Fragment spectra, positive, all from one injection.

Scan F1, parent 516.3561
strong (>30%): 419.372 [C24H51O5+] 420.375
medium (5-30%): 89.062 155.181 195.121 239.238 [C16H31O+] 420.411 436.404 437.394 484.318
Assignment: [M+NH4]+ of C24H50O8S; a weak lead is CCCCCCCCCCCCCCCCOCCOCCOCCOCCOS(=O)(=O)O or something close to it. A better scan would help confirm this. Observed at 474 s.
Possible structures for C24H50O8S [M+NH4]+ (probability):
0.58 CCCCCCCCCCCCCCCCOCCOCCOCCOCCOS(=O)(=O)O
0.42 other

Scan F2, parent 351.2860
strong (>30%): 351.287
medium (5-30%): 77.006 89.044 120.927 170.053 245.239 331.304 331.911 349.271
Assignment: The ion is C20H40NaO3+. Another ion of the same compound would help confirm this. Observed at 513 s.

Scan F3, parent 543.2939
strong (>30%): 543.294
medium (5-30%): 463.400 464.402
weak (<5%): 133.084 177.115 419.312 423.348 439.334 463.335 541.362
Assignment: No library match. Formula: undetermined. Mass differences fit SO3 to 463.335. Observed at 471 s.

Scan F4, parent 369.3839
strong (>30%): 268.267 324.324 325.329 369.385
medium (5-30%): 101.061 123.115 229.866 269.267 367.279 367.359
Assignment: Ion formula probably C23H49N2O+. Much of the strong signal is not assigned to this ion. Observed at 444 s.

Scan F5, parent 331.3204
strong (>30%): 89.057 107.070 [C4H11O3+]
medium (5-30%): 85.102 [C6H13+] 108.076 113.137 116.052 165.109 207.117 221.063 331.319 [precursor]
Assignment: Ion formula probably C20H43O3+. Another ion of the same compound would help confirm this. Observed at 503 s.

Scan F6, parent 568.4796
strong (>30%): 133.088 327.206 551.450 [C30H63O8+] 552.454 568.476 [precursor]
medium (5-30%): 89.061 177.111 313.310 357.338 553.459
Assignment: Ion formula probably C30H66NO8+. Observed at 494 s.

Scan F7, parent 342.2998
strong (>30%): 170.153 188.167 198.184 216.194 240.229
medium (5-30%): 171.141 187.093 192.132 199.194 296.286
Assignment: Ion formula probably C20H40NO3+. Observed at 443 s.

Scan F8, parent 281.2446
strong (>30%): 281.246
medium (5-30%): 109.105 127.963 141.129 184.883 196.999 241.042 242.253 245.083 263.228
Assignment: Ion formula probably C16H34NaO2+. Another ion of the same compound would help confirm this. Observed at 465 s.

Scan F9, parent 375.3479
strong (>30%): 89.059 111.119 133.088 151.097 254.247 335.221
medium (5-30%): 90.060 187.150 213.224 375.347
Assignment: Ion formula probably C22H47O4+. A better scan would help confirm this. Observed at 466 s.

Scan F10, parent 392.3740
strong (>30%): 151.097 [C6H15O4+] 375.348 [C22H47O4+]
medium (5-30%): 89.059 133.086 152.100 313.310 [C20H41O2+] 376.352
weak (<5%): 141.162 377.355 392.373 [precursor]
Assignment: C22H50NO4+; most likely C22H46O4 as [M+NH4]+. No structure assigned. Observed at 501 s.
Possible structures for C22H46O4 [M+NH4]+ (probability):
0.46 2-[2-(2-hexadecoxyethoxy)ethoxy]ethanol, CCCCCCCCCCCCCCCCOCCOCCOCCO
0.54 other

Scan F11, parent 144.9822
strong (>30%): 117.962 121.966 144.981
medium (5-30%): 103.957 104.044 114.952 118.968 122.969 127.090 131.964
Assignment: Reads as inorganic or metal-containing ion. Observed at 549 s.

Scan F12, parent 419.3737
strong (>30%): 89.060 133.086 195.122 [C8H19O5+] 419.374 [precursor]
medium (5-30%): 107.072 [C4H11O3+] 151.095 [C6H15O4+] 169.198 177.113 196.125 313.309 [C20H41O2+]
Assignment: C24H51O5+; most likely C24H50O5 as [M+H]+. No structure assigned. A better scan would help confirm this. Observed at 500 s.
Possible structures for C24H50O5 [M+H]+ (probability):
0.28 2-[2-[2-(2-hexadecoxyethoxy)ethoxy]ethoxy]ethanol, CCCCCCCCCCCCCCCCOCCOCCOCCOCCO
0.04 1-[2-[2-[2-(2-hexoxyethoxy)ethoxy]ethoxy]ethoxy]decane, CCCCCCCCCCOCCOCCOCCOCCOCCCCCC
0.03 1-[2-[2-[2-(2-octoxyethoxy)ethoxy]ethoxy]ethoxy]octane, CCCCCCCCOCCOCCOCCOCCOCCCCCCCC
0.03 1-[2-[2-(2-hydroxyethoxy)ethoxy]ethoxy]octadecan-2-ol, CCCCCCCCCCCCCCCCC(O)COCCOCCOCCO
0.62 other

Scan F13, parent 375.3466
strong (>30%): 89.060 133.086 151.096 [C6H15O4+] 375.347 [precursor]
medium (5-30%): 86.108 91.080 114.139 131.029 169.194 [C12H25+] 313.303
Assignment: [M+H]+ of C22H46O4; a weak lead is 2-[2-(2-hexadecoxyethoxy)ethoxy]ethanol, CCCCCCCCCCCCCCCCOCCOCCOCCO or something close to it. Observed at 468 s.
Possible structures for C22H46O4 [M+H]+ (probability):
0.58 2-[2-(2-hexadecoxyethoxy)ethoxy]ethanol, CCCCCCCCCCCCCCCCOCCOCCOCCO
0.42 other

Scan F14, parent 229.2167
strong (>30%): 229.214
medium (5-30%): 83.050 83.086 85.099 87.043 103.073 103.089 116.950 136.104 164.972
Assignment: The ion is C14H29O2+. A better scan would help confirm this. Much of the strong signal is not assigned to this ion. Observed at 530 s.

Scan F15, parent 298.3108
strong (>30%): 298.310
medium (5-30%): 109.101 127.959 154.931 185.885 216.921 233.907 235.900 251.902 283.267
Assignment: Ion formula probably C19H40NO+. A better scan would help confirm this. Observed at 515 s.

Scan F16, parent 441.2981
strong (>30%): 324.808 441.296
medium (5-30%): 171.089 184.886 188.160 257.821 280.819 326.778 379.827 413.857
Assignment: Ion formula probably C26H42NaO4+. Another ion of the same compound would help confirm this. Much of the strong signal is not assigned to this ion. Observed at 545 s.

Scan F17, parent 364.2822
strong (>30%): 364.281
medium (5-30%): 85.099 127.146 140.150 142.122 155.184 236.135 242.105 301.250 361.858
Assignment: Ion formula probably C20H39NNaO3+. Another ion of the same compound would help confirm this. Observed at 449 s.

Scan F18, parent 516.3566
strong (>30%): 419.374 [C24H51O5+] 420.373
medium (5-30%): 107.069 [C4H11O3+] 133.085 [C6H13O3+] 151.093 177.107 195.125 421.371 436.399 437.403
Assignment: Ion formula probably C24H54NO8S+. Likely class: Organic sulfuric acids and derivatives. Observed at 472 s.

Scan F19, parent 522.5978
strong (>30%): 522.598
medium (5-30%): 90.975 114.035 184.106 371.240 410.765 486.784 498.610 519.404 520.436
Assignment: Ion formula probably C36H76N+. Observed at 570 s.

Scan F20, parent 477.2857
strong (>30%): 397.329 [C22H46NaO4+]
medium (5-30%): 398.333 399.334 477.286 [precursor]
Assignment: [M+Na]+ of C22H46O7S; a weak lead is 2-[2-(2-hexadecoxyethoxy)ethoxy]ethyl hydrogen sulfate, CCCCCCCCCCCCCCCCOCCOCCOCCOS(=O)(=O)O or something close to it. Observed at 469 s.
Possible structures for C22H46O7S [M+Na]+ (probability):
0.52 2-[2-(2-hexadecoxyethoxy)ethoxy]ethyl hydrogen sulfate, CCCCCCCCCCCCCCCCOCCOCCOCCOS(=O)(=O)O
0.48 other

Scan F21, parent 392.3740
strong (>30%): 133.084 151.096 [C6H15O4+] 375.349 [C22H47O4+]
medium (5-30%): 89.060 107.074 151.831 313.315 331.317 [C20H43O3+] 353.301 376.348
Assignment: C22H50NO4+; most likely C22H46O4 as [M+NH4]+. No structure assigned. A better scan would help confirm this. Observed at 502 s.
Possible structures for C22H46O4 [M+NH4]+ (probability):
0.37 2-[2-(2-hexadecoxyethoxy)ethoxy]ethanol, CCCCCCCCCCCCCCCCOCCOCCOCCO
0.63 other

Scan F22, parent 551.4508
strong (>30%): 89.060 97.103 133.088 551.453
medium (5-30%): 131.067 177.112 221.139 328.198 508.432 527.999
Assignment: Ion formula probably C30H63O8+. Much of the strong signal is not assigned to this ion. Observed at 496 s.

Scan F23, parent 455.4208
strong (>30%): 352.357 [C23H46NO+] 455.421 [precursor]
medium (5-30%): 353.362
weak (<5%): 354.372 [C23H48NO+]
Assignment: Ion formula probably C27H55N2O3+. A better scan would help confirm this. Observed at 441 s.
Possible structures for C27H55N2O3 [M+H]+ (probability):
0.28 carboxymethyl-[3-(icosanoylamino)propyl]-dimethylazanium, CCCCCCCCCCCCCCCCCCCC(=O)NCCC[N+](C)(C)CC(=O)O
0.72 other

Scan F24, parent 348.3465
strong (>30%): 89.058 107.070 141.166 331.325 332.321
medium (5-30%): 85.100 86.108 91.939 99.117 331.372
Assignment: The ion is C20H46NO3+. A better scan would help confirm this. Observed at 503 s.

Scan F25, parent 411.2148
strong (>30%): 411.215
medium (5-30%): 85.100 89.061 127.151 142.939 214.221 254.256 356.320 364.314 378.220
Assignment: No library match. Formula: undetermined. Low-mass fragments fit 89.061 C4H9O2+, 85.100 C6H13+. Observed at 452 s.

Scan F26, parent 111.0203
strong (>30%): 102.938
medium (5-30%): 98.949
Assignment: Ion formula probably C2H8O3P+. A better scan would help confirm this. Much of the strong signal is not assigned to this ion. Observed at 494 s.

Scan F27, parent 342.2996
strong (>30%): 142.123 [C8H16NO+] 160.132 [C8H18NO2+]
medium (5-30%): 117.112 143.124 163.072 203.146 213.137 240.235 296.293 [C19H38NO+] 342.297 [precursor]
Assignment: C20H40NO3+; most likely C20H39NO3 as [M+H]+. No structure assigned. Observed at 449 s.
Possible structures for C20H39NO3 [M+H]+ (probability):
0.38 8-(dodecanoylamino)octanoic acid, CCCCCCCCCCCC(=O)NCCCCCCCC(=O)O
0.62 other

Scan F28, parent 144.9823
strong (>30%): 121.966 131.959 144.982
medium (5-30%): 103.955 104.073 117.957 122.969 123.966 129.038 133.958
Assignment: Probably not a sample metabolite as such: iron adduct ion, FeC3H7NO2+. A better scan would help confirm this. Observed at 553 s.

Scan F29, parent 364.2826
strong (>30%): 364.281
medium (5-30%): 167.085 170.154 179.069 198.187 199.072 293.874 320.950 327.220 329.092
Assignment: The ion is C20H39NNaO3+. Another ion of the same compound would help confirm this. Observed at 443 s.

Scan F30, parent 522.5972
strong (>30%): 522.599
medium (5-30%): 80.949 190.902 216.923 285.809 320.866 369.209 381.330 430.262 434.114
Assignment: Ion formula probably C36H76N+. Observed at 567 s.

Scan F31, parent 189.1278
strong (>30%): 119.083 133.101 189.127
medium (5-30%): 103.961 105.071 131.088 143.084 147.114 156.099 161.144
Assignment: Ion formula probably C13H17O+. Much of the strong signal is not assigned to this ion. Observed at 442 s.

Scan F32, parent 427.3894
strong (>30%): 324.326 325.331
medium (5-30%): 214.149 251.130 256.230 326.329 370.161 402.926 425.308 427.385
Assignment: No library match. Tentative formulas, best first: C25H51N2O3+, score 0.15. Observed at 443 s.

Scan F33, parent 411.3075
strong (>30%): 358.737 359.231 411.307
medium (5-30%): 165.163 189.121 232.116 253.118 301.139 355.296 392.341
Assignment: Ion formula probably C22H44NaO5+. Another ion of the same compound would help confirm this. Much of the strong signal is not assigned to this ion. Observed at 511 s.

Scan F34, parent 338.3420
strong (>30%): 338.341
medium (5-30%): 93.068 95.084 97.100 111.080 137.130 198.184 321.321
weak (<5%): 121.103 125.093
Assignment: A weak lead: FA 22:1 amide, C22H43NO, [M+H]+. Observed at 524 s.

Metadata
Species named by the depositors: Homo sapiens
Acquired on: maXis
Method: UPLC-Q-TOF maXis positive mode
Material: personal beauty product
Data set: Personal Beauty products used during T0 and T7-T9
